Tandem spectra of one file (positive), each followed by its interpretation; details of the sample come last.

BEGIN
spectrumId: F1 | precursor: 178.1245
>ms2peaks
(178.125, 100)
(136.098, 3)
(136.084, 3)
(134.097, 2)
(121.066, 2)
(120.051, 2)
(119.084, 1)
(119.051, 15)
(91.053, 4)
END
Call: Ion C11H16NO+, likely [M+H]+ of C11H15NO; structure open. A better scan would help confirm this. Estimated probability 0.87. tR 14.6 min.
Annotated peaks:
  119.051: C8H7O+
  121.066: C8H9O+
  134.097: C9H12N+
  178.125: C11H16NO+ precursor

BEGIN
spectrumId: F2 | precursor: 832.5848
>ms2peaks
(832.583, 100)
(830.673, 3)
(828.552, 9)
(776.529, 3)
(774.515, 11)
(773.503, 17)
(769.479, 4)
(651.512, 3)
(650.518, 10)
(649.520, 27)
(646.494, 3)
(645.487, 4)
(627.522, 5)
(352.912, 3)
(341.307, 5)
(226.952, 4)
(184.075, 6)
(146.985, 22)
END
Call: Ion C46H84NNaO8P+, likely [M+Na]+ of C46H84NO8P; structure open. Estimated probability 0.74. tR 14.6 min.
Annotated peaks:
  146.985: C4H4O4P+
  341.307: C21H41O3+
  774.515: C42H74NNaO8P+
  776.529: C42H76NNaO8P+
  832.583: C46H84NNaO8P+ precursor

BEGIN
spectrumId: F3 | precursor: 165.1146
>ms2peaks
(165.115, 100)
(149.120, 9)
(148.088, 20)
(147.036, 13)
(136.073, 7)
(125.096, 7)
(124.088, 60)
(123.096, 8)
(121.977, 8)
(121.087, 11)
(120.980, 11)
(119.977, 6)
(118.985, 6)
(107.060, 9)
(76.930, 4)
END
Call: Composition C8H13N4+; not identified further. A better scan would help confirm this. Estimated probability 0.94. tR 14.7 min.
Annotated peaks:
  107.060: C6H7N2+
  124.088: C6H10N3+
  148.088: C8H10N3+
  165.115: C8H13N4+ precursor

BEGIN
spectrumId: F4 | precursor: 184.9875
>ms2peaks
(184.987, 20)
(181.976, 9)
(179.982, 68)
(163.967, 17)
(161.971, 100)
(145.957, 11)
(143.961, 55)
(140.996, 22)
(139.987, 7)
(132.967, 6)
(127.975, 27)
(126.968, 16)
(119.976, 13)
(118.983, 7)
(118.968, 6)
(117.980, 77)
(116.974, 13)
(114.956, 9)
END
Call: Likely inorganic or metal-containing ion. Estimated probability 0.80. tR 14.7 min.

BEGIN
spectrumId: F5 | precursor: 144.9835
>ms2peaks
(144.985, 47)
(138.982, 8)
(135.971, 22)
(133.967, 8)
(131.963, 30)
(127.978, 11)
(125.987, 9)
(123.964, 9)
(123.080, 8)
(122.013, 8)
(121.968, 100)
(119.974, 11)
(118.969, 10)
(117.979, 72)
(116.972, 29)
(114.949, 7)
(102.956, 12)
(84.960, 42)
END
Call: Likely inorganic or metal-containing ion. Estimated probability 0.80. tR 14.7 min.

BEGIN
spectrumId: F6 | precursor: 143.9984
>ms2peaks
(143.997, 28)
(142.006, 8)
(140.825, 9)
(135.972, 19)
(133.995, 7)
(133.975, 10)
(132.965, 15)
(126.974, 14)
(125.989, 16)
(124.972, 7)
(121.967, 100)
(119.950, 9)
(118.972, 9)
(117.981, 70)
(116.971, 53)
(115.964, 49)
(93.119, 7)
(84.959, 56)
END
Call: Likely inorganic or metal-containing ion. Estimated probability 0.80. tR 14.7 min.

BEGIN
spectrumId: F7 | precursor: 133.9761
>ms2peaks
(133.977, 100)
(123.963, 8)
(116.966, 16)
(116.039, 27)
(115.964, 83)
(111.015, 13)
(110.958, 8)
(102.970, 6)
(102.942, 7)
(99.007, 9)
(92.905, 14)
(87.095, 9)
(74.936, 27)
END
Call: Likely inorganic or metal-containing ion. A better scan would help confirm this. Estimated probability 0.74. tR 14.7 min.

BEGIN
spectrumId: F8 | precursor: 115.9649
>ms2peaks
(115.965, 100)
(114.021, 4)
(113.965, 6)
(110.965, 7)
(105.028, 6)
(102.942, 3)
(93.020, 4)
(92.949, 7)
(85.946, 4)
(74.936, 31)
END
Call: Likely inorganic or metal-containing ion. Estimated probability 0.80. tR 14.7 min.

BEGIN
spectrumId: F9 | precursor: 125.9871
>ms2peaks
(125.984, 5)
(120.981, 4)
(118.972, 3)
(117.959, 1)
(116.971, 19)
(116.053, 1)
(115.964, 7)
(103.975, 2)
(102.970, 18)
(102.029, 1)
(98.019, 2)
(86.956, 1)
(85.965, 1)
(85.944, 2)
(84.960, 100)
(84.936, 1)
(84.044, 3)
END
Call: Likely inorganic or metal-containing ion. Estimated probability 0.80. tR 14.8 min.

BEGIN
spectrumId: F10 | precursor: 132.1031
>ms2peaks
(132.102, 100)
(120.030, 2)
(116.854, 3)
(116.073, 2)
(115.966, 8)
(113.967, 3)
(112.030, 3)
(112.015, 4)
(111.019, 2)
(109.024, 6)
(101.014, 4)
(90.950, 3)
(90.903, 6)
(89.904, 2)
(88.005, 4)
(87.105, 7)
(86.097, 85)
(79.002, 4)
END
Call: Tentatively Leucine, CC(C)CC(N)C(=O)O or a related isomer (C6H13NO2, [M+H]+). Estimated probability 0.50. tR 14.8 min.
Annotated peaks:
  86.097: C5H12N+
  132.102: C6H14NO2+ precursor
Structure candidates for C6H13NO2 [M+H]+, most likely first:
  Leucine, CC(C)CC(N)C(=O)O 0.50
  Isoleucine, CCC(C)C(N)C(=O)O 0.07
  something else 0.43

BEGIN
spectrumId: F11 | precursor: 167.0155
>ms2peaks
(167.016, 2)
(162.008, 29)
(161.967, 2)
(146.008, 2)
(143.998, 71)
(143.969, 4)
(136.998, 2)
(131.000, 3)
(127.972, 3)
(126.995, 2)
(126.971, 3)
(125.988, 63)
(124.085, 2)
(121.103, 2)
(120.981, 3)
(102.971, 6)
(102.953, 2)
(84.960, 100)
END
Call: Probably not a sample metabolite as such: manganese adduct ion, MnC6H10NO+. Estimated probability 0.63. tR 14.8 min.

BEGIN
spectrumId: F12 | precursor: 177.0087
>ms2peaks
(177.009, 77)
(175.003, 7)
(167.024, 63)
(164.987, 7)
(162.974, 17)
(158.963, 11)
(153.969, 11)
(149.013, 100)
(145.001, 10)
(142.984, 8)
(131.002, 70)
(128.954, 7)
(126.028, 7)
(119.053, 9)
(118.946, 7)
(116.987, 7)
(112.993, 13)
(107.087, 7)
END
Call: Likely metal adduct ion. Estimated probability 0.97. tR 14.8 min.

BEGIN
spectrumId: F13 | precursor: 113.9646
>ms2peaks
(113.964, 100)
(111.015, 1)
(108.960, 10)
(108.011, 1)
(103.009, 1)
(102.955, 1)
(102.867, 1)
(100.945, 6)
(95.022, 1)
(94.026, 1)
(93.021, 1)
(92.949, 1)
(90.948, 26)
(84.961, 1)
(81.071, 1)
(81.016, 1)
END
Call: Likely inorganic or metal-containing ion. Estimated probability 0.80. tR 14.8 min.

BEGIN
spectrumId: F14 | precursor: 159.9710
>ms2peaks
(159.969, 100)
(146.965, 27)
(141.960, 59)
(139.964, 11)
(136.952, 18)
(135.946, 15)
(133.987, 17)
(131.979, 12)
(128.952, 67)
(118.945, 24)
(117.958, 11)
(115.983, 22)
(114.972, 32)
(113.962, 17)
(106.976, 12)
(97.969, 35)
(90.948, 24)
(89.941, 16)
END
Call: Likely inorganic or metal-containing ion. Estimated probability 0.80. tR 14.8 min.

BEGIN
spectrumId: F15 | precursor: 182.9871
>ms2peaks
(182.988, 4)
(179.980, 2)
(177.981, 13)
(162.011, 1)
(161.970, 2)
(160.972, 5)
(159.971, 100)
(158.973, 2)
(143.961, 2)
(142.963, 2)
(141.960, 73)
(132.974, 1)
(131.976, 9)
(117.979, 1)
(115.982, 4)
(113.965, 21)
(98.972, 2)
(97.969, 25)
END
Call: Likely inorganic or metal-containing ion. Estimated probability 0.80. tR 14.9 min.

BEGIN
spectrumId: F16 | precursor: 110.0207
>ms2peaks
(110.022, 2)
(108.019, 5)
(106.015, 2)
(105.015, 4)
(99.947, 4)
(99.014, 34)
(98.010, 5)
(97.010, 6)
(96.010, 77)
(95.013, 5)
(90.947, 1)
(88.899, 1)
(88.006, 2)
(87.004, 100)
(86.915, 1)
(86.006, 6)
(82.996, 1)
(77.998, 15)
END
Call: Probably not a sample metabolite as such: magnesium adduct ion, MgC2H7O2Na+. A better scan would help confirm this. Estimated probability 0.80. tR 14.9 min.

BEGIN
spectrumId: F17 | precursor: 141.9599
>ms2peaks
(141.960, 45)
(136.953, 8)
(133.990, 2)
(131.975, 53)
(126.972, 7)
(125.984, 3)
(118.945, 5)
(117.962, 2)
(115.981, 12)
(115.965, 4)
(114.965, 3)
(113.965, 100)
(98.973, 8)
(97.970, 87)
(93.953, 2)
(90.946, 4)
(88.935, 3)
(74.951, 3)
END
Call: Likely inorganic or metal-containing ion. Estimated probability 0.80. tR 14.9 min.

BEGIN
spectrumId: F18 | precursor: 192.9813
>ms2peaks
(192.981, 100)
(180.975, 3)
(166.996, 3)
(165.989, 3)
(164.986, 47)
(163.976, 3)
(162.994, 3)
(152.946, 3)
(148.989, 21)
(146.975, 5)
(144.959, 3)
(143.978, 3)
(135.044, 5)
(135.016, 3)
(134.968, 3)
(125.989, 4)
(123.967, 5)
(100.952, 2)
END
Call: Tentative composition C5H5O6S+. A better scan would help confirm this. Estimated probability 0.81. tR 14.9 min.
Annotated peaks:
  144.959: C4HO4S+
  146.975: C4H3O4S+
  148.989: C4H5O4S+
  164.986: C4H5O5S+
  192.981: C5H5O6S+ precursor

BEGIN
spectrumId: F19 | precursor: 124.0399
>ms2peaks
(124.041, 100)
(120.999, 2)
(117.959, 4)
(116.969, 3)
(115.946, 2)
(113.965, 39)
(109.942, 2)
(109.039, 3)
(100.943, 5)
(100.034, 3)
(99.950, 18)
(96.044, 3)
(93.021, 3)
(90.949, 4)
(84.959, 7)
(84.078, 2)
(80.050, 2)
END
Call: Likely inorganic or metal-containing ion. Estimated probability 0.80. tR 14.9 min.

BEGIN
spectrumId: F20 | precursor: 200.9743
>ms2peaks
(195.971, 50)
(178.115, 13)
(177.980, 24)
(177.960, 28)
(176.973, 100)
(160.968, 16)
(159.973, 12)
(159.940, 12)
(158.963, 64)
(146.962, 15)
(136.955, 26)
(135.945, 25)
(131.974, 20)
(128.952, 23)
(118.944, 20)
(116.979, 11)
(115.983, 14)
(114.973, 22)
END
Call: Likely inorganic or metal-containing ion. Estimated probability 0.80. tR 14.9 min.

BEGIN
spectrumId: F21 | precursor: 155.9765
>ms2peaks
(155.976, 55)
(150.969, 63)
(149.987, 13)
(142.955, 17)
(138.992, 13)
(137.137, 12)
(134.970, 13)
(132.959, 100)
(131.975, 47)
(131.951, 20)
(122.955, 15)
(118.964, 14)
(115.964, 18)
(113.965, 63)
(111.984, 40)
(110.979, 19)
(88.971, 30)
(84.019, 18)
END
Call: Probably not a sample metabolite as such: iron adduct ion, FeC4H6NO2+. A better scan would help confirm this. Estimated probability 0.95. tR 14.9 min.

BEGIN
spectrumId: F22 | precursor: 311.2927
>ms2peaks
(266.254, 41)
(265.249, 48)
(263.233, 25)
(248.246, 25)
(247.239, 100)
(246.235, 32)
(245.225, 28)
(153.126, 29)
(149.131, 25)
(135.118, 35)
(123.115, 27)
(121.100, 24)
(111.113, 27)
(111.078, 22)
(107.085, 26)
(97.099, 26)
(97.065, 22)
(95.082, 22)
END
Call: Tentative composition C20H39O2+. Much of the strong signal is not assigned to this ion. tR 15.0 min.

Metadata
Organism: Mus musculus
Instrument: maXis
Preparation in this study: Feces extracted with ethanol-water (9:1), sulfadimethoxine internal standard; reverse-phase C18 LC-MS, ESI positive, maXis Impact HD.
Run details: treatment: high-fat diet; method: reverse phase C18, ESI positive, maXis Impact HD; strain: C57Bl/6; time: 11 months; material: feces; extract: ethanol-water (9:1); antibiotics: none; genotype: Cd8a knockout; health: NASH, HCC, CD8KO
Title: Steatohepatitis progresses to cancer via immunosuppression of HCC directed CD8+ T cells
